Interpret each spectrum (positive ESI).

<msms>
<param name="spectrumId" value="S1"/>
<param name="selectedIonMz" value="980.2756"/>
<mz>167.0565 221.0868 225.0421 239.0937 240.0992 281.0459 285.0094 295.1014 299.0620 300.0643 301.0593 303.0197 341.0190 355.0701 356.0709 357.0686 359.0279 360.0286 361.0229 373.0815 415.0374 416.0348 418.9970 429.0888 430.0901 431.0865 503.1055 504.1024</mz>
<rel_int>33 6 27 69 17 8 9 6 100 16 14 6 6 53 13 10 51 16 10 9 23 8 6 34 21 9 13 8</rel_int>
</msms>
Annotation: Reads as siloxane background ion. Eluted at 12.0 min.

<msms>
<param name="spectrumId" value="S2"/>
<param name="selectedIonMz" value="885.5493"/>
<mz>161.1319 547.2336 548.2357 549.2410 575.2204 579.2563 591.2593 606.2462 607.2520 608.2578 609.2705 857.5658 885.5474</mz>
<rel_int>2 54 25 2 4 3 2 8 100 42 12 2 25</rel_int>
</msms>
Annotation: Tentative composition C55H73N4O6+. Another ion of the same compound would help confirm this. Eluted at 12.1 min.

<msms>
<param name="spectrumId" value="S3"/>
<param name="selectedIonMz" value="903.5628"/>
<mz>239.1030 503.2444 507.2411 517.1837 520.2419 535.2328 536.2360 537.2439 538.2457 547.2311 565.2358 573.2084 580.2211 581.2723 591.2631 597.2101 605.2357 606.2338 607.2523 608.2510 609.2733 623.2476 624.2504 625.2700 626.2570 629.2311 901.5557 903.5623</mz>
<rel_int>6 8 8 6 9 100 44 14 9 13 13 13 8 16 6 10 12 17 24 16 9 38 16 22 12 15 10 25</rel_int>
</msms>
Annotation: C55H75N4O7+; most likely C55H74N4O7 as [M+H]+. No structure assigned. Likely class: Tetrapyrroles and derivatives. A better scan would help confirm this. Eluted at 12.1 min.
Assigned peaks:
  623.2476: C35H35N4O7+
  609.2733: C35H37N4O6+
  608.2510: C36H36N2O7+•
  607.2523: C35H35N4O6+
  606.2338: C36H34N2O7+•
  591.2631: C35H35N4O5+
  565.2358: C34H33N2O6+
  547.2311: C30H33N3O7+•
  535.2328: C32H31N4O4+
  520.2419: C29H34N3O6+
  507.2411: C31H31N4O3+
  239.1030: C11H15N2O4+
Possible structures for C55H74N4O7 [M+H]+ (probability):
  C=Cc1c(C)c2cc3nc(c4c5nc(cc6[nH]c(cc1[nH]2)c(C)c6CC)C(C)=C5C(=O)OC4(O)C(=O)OC)C(CCC(=O)OCC=C(C)CCCC(C)CCCC(C)CCCC(C)C)C3C 38%
  not listed 62%

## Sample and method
Source: Atta texana
Acquired on: maXis
Material: fungus garden
Extract: dichloromethane-methanol (2:1)
Method: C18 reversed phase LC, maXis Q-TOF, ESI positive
Setting: fungus garden layer C
Dataset: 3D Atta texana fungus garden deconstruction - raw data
Keywords: Atta texana, Fungus-growing Atta texana
